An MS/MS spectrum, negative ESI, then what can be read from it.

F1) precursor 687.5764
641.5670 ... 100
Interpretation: Likely inorganic or metal-containing ion. A better scan would help confirm this. tR 52.5 min. CE 35.

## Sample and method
Listed for the study as a whole: Jatropha curcas, blank sample
Acquired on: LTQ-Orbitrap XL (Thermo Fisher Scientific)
Sample metadata: isolate: KDRI2022_SE15_JC0003; tissue: fruit; organism: Jatropha curcas; dev stage: stage 3
Dataset: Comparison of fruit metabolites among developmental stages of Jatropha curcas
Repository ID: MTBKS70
